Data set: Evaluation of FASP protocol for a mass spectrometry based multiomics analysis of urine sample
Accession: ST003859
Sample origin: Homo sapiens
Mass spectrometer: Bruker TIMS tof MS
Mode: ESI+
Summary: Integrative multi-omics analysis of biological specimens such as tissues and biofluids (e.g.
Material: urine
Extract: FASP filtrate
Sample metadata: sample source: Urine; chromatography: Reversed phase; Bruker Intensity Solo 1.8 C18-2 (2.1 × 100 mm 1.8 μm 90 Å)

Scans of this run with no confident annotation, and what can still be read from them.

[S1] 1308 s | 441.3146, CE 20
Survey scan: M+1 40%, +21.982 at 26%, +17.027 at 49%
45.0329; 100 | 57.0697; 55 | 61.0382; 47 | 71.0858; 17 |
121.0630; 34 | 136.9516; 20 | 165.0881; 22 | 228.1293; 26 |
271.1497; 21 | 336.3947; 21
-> Tentative composition C25H45O6+. This scan alone may not settle the call.
Assigned peaks: 45.0329 = C2H5O+; 57.0697 = C4H9+; 71.0858 = C5H11+; 121.0630 = C8H9O+; 271.1497 = C14H23O5+
Candidates for C25H44O6 [M+H]+, with the chance of each: CCCCCCCCCc1ccc(OCCOCCOCCOCCOCCO)cc1, p=0.29; not listed, p=0.71

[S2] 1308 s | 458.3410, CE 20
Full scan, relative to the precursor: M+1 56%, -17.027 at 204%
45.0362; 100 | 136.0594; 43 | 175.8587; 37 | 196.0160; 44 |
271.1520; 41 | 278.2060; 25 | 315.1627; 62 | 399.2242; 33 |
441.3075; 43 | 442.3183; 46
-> Tentative composition C25H48NO6+. This ion alone may not settle the call.

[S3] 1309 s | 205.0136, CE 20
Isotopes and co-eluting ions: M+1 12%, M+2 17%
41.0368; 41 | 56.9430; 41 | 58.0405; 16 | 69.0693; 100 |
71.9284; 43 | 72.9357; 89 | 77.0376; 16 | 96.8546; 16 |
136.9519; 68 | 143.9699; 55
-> Reads as inorganic or metal-containing ion.

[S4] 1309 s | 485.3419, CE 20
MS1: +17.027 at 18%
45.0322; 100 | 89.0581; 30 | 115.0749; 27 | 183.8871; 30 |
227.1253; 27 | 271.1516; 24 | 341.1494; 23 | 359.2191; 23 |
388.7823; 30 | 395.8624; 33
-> Low-mass fragments fit 89.0581 C4H9O2+, 45.0322 C2H5O+. Often a marker: 89.0581 (polyethylene glycol unit); isomers are possible.

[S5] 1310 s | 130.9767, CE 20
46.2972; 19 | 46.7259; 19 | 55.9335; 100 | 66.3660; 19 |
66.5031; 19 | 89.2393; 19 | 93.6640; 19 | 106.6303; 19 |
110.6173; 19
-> Reads as inorganic or metal-containing ion. This scan alone may not settle the call.

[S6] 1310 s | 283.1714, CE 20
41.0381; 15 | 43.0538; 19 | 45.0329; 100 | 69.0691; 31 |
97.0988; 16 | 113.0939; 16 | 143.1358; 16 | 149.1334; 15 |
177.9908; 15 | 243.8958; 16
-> Low-mass fragments fit 149.1334 C11H17+, 97.0988 C7H13+, 69.0691 C5H9+, 45.0329 C2H5O+, 43.0538 C3H7+, 41.0381 C3H5+. Tentative formulas, best first: C12H27O7+, score 0.22; C16H27O2S+, score 0.15.

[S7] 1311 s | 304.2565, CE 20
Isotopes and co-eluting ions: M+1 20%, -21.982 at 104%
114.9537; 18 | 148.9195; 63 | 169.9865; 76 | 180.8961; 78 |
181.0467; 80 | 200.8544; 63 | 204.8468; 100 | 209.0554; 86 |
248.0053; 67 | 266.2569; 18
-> Tentative composition C18H35NNaO+. This ion alone may not settle the call. Some main peaks are unassigned, so the spectrum may be mixed.

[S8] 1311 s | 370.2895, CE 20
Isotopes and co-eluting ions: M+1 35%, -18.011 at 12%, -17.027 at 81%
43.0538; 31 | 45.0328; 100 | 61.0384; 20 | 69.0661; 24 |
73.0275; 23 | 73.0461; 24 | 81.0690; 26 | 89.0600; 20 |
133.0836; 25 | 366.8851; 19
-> Tentative composition C21H40NO4+. This scan alone may not settle the call.
Assigned peaks: 43.0538 = C3H7+; 45.0328 = C2H5O+; 73.0275 = C3H5O2+; 81.0690 = C6H9+

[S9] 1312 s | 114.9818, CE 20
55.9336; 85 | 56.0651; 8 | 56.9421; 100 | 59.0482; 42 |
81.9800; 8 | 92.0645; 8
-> Reads as inorganic or metal-containing ion. This scan alone may not settle the call.

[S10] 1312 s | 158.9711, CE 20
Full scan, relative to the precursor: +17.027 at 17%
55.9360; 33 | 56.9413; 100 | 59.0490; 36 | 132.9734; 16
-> Reads as inorganic or metal-containing ion. This scan alone may not settle the call.

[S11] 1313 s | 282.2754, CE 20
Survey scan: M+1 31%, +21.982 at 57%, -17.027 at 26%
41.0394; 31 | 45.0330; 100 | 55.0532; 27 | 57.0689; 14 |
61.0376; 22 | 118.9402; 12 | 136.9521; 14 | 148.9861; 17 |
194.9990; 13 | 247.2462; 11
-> Tentative composition C18H36NO+. This scan alone may not settle the call.
Assigned peaks: 41.0394 = C3H5+; 45.0330 = C2H5O+; 55.0532 = C4H7+; 57.0689 = C4H9+

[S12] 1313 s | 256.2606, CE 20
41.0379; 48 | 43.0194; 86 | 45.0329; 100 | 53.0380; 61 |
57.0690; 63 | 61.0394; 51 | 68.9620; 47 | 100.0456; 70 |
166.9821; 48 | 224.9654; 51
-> Tentative composition C16H34NO+. This ion alone may not settle the call. Some main peaks are unassigned, so the spectrum may be mixed. The spectrum may be mixed.

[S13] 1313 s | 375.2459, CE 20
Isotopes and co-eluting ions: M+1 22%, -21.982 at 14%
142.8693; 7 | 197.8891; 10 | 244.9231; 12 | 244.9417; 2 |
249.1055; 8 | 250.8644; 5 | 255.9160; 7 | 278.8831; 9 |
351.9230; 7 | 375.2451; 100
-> Tentative composition C21H36NaO4+. This ion alone may not settle the call.

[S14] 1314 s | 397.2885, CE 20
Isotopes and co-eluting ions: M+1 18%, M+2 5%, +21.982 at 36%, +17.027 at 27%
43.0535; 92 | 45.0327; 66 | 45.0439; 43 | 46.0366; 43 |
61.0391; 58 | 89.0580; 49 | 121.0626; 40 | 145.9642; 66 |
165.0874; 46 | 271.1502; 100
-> Tentative composition C23H41O5+. This scan alone may not settle the call. Some main peaks are unassigned, so the spectrum may be mixed.

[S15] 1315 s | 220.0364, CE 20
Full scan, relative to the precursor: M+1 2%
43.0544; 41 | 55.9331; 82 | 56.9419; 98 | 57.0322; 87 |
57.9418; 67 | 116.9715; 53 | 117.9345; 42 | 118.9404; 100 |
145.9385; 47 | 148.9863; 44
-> Reads as inorganic or metal-containing ion.

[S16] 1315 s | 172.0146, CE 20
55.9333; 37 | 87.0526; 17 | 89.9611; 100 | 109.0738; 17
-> Reads as inorganic or metal-containing ion.

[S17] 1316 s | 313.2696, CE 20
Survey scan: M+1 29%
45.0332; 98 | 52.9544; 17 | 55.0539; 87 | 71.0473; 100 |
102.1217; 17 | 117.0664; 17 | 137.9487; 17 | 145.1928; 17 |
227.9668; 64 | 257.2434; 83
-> Tentative composition C19H37O3+. This scan alone may not settle the call.
Assigned peaks: 45.0332 = C2H5O+; 55.0539 = C4H7+; 71.0473 = C4H7O+; 257.2434 = C16H33O2+ (C3H4O lost)

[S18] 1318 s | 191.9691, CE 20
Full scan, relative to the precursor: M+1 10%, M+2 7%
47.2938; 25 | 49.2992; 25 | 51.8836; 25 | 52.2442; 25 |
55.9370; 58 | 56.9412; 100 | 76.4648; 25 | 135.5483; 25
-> Reads as inorganic or metal-containing ion.

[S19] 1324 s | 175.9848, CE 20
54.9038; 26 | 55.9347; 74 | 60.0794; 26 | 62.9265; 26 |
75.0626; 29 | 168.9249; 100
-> Reads as inorganic or metal-containing ion.

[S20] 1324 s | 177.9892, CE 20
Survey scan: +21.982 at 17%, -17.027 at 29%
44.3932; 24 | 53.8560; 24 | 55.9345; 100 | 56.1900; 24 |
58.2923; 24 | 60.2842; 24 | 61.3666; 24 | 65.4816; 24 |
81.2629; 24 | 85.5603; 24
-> Reads as inorganic or metal-containing ion. This scan alone may not settle the call.

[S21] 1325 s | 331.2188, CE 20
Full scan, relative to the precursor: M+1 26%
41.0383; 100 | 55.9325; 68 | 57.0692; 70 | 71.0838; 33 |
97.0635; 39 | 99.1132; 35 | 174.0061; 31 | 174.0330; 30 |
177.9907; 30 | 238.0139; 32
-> Low-mass fragments fit 71.0838 C5H11+, 57.0692 C4H9+, 41.0383 C3H5+.

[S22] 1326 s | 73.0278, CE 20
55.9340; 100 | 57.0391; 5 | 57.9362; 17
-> Tentative composition C3H5O2+. Some main peaks are unassigned, so the spectrum may be mixed. The spectrum may be mixed.

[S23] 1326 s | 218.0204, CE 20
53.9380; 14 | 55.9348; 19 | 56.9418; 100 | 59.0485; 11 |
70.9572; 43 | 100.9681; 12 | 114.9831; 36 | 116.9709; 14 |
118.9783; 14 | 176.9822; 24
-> Reads as inorganic or metal-containing ion.

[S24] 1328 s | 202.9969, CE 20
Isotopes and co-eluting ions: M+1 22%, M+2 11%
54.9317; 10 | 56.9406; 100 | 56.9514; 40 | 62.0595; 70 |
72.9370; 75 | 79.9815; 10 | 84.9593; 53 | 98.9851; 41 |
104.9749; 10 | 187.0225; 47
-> Reads as inorganic or metal-containing ion.

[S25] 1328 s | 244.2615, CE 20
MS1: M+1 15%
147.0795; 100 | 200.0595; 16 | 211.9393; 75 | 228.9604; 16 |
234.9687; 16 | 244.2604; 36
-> Tentative composition C15H34NO+. Some main peaks are unassigned, so the spectrum may be mixed.

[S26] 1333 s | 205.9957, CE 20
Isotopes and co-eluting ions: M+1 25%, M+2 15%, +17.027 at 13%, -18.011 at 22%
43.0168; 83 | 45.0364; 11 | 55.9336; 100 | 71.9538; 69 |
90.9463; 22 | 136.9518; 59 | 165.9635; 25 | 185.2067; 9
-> Reads as inorganic or metal-containing ion.

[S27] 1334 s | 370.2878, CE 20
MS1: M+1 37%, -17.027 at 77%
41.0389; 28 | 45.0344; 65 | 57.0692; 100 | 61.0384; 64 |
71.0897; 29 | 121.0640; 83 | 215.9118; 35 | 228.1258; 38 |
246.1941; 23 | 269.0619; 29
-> Low-mass fragments fit 57.0692 C4H9+, 45.0344 C2H5O+, 41.0389 C3H5+.

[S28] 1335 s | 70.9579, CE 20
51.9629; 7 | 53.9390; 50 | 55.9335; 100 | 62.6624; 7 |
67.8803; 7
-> Reads as inorganic or metal-containing ion.

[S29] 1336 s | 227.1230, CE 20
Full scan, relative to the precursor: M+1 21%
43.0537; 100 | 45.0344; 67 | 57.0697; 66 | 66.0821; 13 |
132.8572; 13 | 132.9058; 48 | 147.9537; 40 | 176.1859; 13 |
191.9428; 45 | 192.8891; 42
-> Low-mass fragments fit 57.0697 C4H9+, 45.0344 C2H5O+, 43.0537 C3H7+.

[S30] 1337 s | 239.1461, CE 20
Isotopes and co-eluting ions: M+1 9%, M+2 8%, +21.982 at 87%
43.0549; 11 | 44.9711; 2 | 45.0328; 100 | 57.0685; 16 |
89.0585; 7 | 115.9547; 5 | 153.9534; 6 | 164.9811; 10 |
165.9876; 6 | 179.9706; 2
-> C10H23O6+; most likely C10H22O6 as [M+H]+. No structure assigned. This scan alone may not settle the call.
Assigned peaks: 43.0549 = C3H7+; 45.0328 = C2H5O+; 57.0685 = C4H9+; 89.0585 = C4H9O2+
Candidates for C10H22O6 [M+H]+, with the chance of each: pentaethylene glycol, OCCOCCOCCOCCOCCO, p=0.27; not listed, p=0.73

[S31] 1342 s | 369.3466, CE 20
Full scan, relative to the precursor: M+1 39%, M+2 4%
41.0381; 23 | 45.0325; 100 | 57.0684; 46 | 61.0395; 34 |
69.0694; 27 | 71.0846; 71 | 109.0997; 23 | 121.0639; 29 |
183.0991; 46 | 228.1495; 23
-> Tentative formulas, best first: C22H45N2O2+, score 0.53. If right, neutral C22H44N2O2, [M+H]+. Under C22H45N2O2+: fragment formulas: 121.0639 C8H9O+, 109.0997 C8H13+, 71.0846 C5H11+, 69.0694 C5H9+, 57.0684 C4H9+, 45.0325 C2H5O+, 41.0381 C3H5+.

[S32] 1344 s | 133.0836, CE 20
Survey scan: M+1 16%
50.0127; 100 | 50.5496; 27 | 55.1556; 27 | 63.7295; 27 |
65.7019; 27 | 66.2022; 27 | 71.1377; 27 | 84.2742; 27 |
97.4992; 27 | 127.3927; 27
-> Tentative composition C6H13O3+. This scan alone may not settle the call. Some main peaks are unassigned, so the spectrum may be mixed.

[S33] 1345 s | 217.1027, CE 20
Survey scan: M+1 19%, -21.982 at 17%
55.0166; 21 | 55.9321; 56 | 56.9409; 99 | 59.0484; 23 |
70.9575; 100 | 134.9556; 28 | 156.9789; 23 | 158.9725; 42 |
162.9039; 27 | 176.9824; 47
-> Reads as inorganic or metal-containing ion.

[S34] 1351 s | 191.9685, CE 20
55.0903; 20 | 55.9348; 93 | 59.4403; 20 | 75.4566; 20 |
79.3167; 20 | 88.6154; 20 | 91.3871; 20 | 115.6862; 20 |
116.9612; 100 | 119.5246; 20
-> Reads as inorganic or metal-containing ion. This scan alone may not settle the call.
